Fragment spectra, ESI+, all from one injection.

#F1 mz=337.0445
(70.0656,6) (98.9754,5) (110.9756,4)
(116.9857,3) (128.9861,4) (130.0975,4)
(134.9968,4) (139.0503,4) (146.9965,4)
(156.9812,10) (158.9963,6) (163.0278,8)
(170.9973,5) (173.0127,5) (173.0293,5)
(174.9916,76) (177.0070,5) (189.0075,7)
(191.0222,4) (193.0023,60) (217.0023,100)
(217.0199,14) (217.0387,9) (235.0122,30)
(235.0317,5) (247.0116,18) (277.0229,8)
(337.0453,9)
Reads as metal adduct ion. RT 0.4 min.

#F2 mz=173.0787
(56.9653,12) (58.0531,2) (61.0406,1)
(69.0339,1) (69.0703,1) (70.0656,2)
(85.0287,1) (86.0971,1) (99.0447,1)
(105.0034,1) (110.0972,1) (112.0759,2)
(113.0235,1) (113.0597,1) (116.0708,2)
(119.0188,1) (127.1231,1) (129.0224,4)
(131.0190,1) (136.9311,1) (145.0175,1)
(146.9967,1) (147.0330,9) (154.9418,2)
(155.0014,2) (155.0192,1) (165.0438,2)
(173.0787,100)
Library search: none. No formula scored well. Small ions: 116.0708 C5H10NO2+, 113.0235 C5H5O3+, 99.0447 C5H7O2+, 70.0656 C4H8N+. RT 0.4 min.

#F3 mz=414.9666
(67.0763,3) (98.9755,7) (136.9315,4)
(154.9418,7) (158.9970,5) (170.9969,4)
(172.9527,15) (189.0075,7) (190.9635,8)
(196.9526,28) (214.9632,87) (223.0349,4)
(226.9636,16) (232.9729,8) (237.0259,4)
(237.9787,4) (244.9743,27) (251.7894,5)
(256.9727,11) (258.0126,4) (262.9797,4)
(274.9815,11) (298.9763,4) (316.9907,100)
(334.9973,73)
Reads as inorganic or metal-containing ion. RT 0.4 min.

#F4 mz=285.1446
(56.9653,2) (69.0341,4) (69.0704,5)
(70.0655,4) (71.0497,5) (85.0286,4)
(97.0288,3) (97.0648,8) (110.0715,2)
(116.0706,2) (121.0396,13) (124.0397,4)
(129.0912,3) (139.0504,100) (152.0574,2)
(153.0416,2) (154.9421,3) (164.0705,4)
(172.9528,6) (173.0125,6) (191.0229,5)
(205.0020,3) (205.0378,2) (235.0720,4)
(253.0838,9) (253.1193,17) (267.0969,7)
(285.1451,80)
C13H20N2O5, seen as [M+H]+; assigned to Palythene, CC=CNC1=C(OC)C(=NCC(=O)O)CC(O)(CO)C1. Likely class: Carboxylic acids and derivatives. This scan alone may not settle the call. RT 0.4 min.
Chance of each structure for C13H20N2O5 [M+H]+: Palythene, CC=CNC1=C(OC)C(=NCC(=O)O)CC(O)(CO)C1 (0.92); other (0.08)
Assigned peaks: 69.0341: C4H5O+; 69.0704: C5H9+; 71.0497: C4H7O+; 97.0648: C6H9O+; 121.0396: C6H5N2O+; 124.0397: C6H6NO2+; 139.0504: C6H7N2O2+; 164.0705: C9H10NO2+; 253.1193: C12H17N2O4+ (CH4O lost); 285.1451: C13H21N2O5+ precursor

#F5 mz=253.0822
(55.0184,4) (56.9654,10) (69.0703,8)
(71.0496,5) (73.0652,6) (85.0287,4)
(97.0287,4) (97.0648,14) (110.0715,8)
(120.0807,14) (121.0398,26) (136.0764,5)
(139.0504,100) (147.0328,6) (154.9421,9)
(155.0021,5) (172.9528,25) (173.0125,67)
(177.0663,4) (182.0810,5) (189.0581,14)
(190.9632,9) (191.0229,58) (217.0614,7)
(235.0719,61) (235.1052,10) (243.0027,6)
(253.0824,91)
C11H13N2O5+; most likely C11H12N2O5 as [M+H]+. No structure assigned. This scan alone may not settle the call. RT 0.4 min.
Chance of each structure for C11H12N2O5 [M+H]+: O=C(O)CCCC(=O)Nc1ncccc1C(=O)O (in silico) (0.13); other (0.87)
Assigned peaks: 55.0184: C3H3O+; 69.0703: C5H9+; 71.0496: C4H7O+; 73.0652: C4H9O+; 97.0287: C5H5O2+; 97.0648: C6H9O+; 120.0807: C8H10N+; 121.0398: C6H5N2O+; 136.0764: C8H10NO+; 139.0504: C6H7N2O2+; 182.0810: C9H12NO3+ (C2HNO2 lost); 217.0614: C11H9N2O3+ (2 H2O lost); 235.0719: C11H11N2O4+ (H2O lost); 253.0824: C11H13N2O5+ precursor

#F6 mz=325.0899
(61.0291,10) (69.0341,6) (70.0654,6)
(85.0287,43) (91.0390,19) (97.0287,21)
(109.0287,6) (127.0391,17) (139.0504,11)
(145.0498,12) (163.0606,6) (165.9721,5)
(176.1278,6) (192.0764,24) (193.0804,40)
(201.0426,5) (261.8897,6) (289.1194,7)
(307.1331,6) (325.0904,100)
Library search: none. No formula scored well. Small ions: 163.0606 C6H11O5+, 145.0498 C6H9O4+, 139.0504 C6H7N2O2+, 127.0391 C6H7O3+, 109.0287 C6H5O2+, 97.0287 C5H5O2+, 91.0390 C3H7O3+, 85.0287 C4H5O2+, 70.0654 C4H8N+. RT 0.4 min.

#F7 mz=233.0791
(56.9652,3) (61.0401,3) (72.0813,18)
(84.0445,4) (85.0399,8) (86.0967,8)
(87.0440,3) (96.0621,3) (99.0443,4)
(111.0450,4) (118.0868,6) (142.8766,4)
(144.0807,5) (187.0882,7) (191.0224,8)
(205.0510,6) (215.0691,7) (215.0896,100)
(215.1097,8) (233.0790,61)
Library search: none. No formula scored well. Small ions: 118.0868 C5H12NO2+, 86.0967 C5H12N+, 85.0399 C3H5N2O+, 72.0813 C4H10N+. RT 0.5 min.

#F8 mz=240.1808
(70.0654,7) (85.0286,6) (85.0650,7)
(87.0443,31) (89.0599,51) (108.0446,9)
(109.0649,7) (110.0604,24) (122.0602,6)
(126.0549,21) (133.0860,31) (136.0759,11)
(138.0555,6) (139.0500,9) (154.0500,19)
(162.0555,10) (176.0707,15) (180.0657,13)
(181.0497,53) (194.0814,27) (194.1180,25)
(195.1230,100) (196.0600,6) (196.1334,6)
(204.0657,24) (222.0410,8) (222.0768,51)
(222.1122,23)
The ion is C10H26NO5+. This scan alone may not settle the call. RT 0.5 min.

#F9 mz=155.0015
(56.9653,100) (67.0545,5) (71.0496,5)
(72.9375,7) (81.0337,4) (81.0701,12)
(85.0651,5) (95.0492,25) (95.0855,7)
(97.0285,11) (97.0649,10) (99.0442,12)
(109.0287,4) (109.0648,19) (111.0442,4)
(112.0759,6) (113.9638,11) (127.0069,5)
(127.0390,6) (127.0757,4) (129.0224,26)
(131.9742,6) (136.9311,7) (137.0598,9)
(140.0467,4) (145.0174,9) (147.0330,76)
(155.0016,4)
Likely calcium adduct ion: CaC5H7O3+. RT 0.5 min.

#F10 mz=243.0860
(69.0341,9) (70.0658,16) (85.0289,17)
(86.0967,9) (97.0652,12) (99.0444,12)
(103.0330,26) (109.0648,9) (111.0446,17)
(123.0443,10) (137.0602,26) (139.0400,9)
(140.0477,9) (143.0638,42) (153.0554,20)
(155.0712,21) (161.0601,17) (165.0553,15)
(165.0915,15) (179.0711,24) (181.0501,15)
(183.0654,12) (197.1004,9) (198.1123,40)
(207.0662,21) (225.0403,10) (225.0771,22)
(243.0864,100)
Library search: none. No formula scored well. Precursor loses C2H4O2 to 183.0654, CH2O2 + H2O to 179.0711, C5H8O4 to 111.0446. Small ions: 165.0915 C10H13O2+, 137.0602 C8H9O2+, 123.0443 C7H7O2+, 111.0446 C6H7O2+, 109.0648 C7H9O+, 99.0444 C5H7O2+, 97.0652 C6H9O+, 85.0289 C4H5O2+. RT 0.5 min.

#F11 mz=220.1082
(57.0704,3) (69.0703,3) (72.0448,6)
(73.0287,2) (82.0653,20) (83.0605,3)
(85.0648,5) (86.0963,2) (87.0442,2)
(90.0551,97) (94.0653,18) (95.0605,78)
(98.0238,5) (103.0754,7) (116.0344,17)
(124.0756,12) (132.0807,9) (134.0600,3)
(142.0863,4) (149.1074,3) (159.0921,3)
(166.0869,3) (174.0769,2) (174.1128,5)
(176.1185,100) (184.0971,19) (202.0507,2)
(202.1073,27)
C11H14N3O2+; most likely C11H13N3O2 as [M+H]+. No structure assigned. RT 0.5 min.
Assigned peaks: 72.0448: C3H6NO+; 82.0653: C5H8N+; 85.0648: C5H9O+; 90.0551: C3H8NO2+; 94.0653: C6H8N+; 95.0605: C5H7N2+; 98.0238: C4H4NO2+; 103.0754: C5H11O2+; 124.0756: C7H10NO+ (C4H4N2O lost); 132.0807: C9H10N+ (C2H4N2O2 lost); 142.0863: C7H12NO2+ (C4H2N2 lost); 176.1185: C10H14N3+ (CO2 lost)

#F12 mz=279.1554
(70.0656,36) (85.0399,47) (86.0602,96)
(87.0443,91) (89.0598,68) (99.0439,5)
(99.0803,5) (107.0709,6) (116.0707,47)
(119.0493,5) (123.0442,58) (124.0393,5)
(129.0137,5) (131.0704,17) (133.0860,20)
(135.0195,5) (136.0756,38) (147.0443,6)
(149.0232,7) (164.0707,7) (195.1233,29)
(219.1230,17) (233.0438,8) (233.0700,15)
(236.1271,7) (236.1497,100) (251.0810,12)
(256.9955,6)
Tentative composition C11H23N2O6+. Likely class: Carboxylic acids and derivatives. RT 0.5 min.
Assigned peaks: 70.0656: C4H8N+; 85.0399: C3H5N2O+; 86.0602: C4H8NO+; 87.0443: C4H7O2+; 89.0598: C4H9O2+; 99.0439: C5H7O2+; 99.0803: C6H11O+; 107.0709: C4H11O3+; 116.0707: C5H10NO2+; 119.0493: C8H7O+; 123.0442: C7H7O2+; 124.0393: C6H6NO2+; 131.0704: C6H11O3+; 133.0860: C6H13O3+; 136.0756: C8H10NO+; 147.0443: C9H7O2+; 149.0232: C8H5O3+; 164.0707: C9H10NO2+; 195.1233: C8H19O5+ (C3H4N2O lost); 219.1230: C10H19O5+ (CH4N2O lost); 236.1497: C10H22NO5+ (HNCO lost)

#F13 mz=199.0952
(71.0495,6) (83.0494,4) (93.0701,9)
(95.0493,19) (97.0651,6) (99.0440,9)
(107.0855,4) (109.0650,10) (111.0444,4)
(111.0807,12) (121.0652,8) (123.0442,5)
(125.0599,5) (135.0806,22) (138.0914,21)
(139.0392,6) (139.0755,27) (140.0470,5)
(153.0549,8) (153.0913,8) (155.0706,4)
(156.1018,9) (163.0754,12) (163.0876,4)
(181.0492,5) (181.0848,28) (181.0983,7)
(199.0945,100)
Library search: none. No formula scored well. Precursor loses H2O to 181.0848. Small ions: 155.0706 C8H11O3+, 153.0913 C9H13O2+, 153.0549 C8H9O3+, 139.0755 C8H11O2+, 139.0392 C7H7O3+, 138.0914 C8H12NO+, 135.0806 C9H11O+, 125.0599 C7H9O2+, 123.0442 C7H7O2+, 121.0652 C8H9O+, 111.0807 C7H11O+, 111.0444 C6H7O2+, 109.0650 C7H9O+, 107.0855 C8H11+, 99.0440 C5H7O2+, 97.0651 C6H9O+, 95.0493 C6H7O+, 93.0701 C7H9+, 83.0494 C5H7O+, 71.0495 C4H7O+. RT 0.5 min.

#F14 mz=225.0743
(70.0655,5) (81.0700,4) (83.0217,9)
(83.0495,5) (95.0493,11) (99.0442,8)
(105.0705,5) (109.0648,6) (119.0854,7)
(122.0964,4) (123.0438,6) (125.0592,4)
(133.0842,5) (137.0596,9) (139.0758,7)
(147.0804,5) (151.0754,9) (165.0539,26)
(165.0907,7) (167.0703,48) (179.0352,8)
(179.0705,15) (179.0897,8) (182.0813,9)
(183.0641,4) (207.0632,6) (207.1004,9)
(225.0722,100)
Tentative composition C9H14NaO5+. Another ion of the same compound would help confirm this. RT 0.5 min.
Assigned peaks: 81.0700: C6H9+; 83.0495: C5H7O+; 95.0493: C6H7O+; 99.0442: C5H7O2+; 105.0705: C8H9+; 109.0648: C7H9O+; 123.0438: C7H7O2+; 125.0592: C7H9O2+; 137.0596: C8H9O2+ (CH5NaO3 lost); 139.0758: C8H11O2+ (CH3NaO3 lost); 151.0754: C9H11O2+ (H3NaO3 lost); 165.0539: C9H9O3+ (H5NaO2 lost); 167.0703: C9H11O3+ (H3NaO2 lost); 207.0632: C9H12NaO4+ (H2O lost); 225.0722: C9H14NaO5+ precursor

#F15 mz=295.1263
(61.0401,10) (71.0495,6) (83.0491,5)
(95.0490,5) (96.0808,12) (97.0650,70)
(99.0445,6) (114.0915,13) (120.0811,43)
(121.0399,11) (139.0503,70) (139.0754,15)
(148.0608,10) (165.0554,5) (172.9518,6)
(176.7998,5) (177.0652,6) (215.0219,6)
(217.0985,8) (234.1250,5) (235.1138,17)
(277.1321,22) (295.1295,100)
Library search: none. No formula scored well. Small ions: 148.0608 C5H10NO4+, 139.0503 C6H7N2O2+, 120.0811 C8H10N+, 114.0915 C6H12NO+, 99.0445 C5H7O2+, 97.0650 C6H9O+, 96.0808 C6H10N+, 95.0490 C6H7O+, 83.0491 C5H7O+, 71.0495 C4H7O+. Commonly read as 120.0811 (phenylalanine immonium), though other structures fit. RT 0.5 min.

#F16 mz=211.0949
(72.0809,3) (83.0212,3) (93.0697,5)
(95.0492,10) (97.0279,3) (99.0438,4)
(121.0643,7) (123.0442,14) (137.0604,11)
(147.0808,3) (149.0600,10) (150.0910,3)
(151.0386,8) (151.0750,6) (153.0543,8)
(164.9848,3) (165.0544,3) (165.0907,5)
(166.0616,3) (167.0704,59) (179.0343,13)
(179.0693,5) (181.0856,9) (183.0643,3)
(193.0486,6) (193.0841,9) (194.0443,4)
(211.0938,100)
Tentative composition C9H16NaO4+. This scan alone may not settle the call. RT 0.6 min.

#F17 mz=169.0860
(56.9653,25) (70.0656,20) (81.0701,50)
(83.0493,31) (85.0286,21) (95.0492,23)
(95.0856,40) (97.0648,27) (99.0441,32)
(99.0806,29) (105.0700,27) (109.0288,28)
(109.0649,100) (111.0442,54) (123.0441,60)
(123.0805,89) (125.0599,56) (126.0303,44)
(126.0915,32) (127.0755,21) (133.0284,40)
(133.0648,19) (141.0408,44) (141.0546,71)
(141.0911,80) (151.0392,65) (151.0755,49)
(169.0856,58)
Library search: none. No formula scored well. Precursor loses CO to 141.0911, C2H4 to 141.0546, CH2O2 to 123.0805, C2H4O2 to 109.0649. Small ions: 151.0755 C9H11O2+, 141.0911 C8H13O2+, 141.0546 C7H9O3+, 127.0755 C7H11O2+, 125.0599 C7H9O2+, 123.0805 C8H11O+, 123.0441 C7H7O2+, 111.0442 C6H7O2+, 109.0649 C7H9O+, 109.0288 C6H5O2+, 105.0700 C8H9+, 99.0806 C6H11O+, 99.0441 C5H7O2+, 97.0648 C6H9O+, 95.0856 C7H11+, 95.0492 C6H7O+, 85.0286 C4H5O2+, 83.0493 C5H7O+, 81.0701 C6H9+. RT 0.6 min.

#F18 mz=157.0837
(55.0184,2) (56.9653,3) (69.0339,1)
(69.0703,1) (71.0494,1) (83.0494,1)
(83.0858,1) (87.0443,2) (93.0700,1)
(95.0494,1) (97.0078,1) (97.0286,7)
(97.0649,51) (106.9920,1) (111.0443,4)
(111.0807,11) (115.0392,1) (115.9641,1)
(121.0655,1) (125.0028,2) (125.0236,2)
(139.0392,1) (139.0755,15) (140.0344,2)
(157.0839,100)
Tentative composition C6H14NaO3+. This spectrum alone may not be enough to confirm it. RT 0.6 min.
Assigned peaks: 55.0184: C3H3O+; 87.0443: C4H7O2+ (C2H7NaO lost); 97.0649: C6H9O+ (H5NaO2 lost); 157.0839: C6H14NaO3+ precursor

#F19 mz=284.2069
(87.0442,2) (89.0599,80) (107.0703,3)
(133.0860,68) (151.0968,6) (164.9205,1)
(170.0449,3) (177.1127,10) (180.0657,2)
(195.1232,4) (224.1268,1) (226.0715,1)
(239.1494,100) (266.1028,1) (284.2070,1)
[M+NH4]+ of C12H26O6; best candidate, uncertain: 3,6,9,12,15-Pentaoxaheptadecan-1-ol, CCOCCOCCOCCOCCOCCO. Likely class: Organooxygen compounds. RT 0.6 min.
Chance of each structure for C12H26O6 [M+NH4]+: 3,6,9,12,15-Pentaoxaheptadecan-1-ol, CCOCCOCCOCCOCCOCCO (0.55); other (0.45)
Assigned peaks: 89.0599: C4H9O2+; 133.0860: C6H13O3+; 151.0968: C6H15O4+; 195.1232: C8H19O5+ (C4H11NO lost); 239.1494: C10H23O6+ (C2H7N lost); 284.2070: C12H30NO6+ precursor

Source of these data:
Sample origin: Homo sapiens
Mass spectrometer: Q Exactive
Preparation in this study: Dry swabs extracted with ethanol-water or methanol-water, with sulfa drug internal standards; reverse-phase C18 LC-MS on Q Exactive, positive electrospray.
Time: day 23
Clinical group: Staphylococcus aureus device infection
Method: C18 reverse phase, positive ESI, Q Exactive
Treatment: bacteriophage therapy with antibiotics
Extract: ethanol-water (1:1)
Material: skin swab
Dataset: Bacteriophage
MassIVE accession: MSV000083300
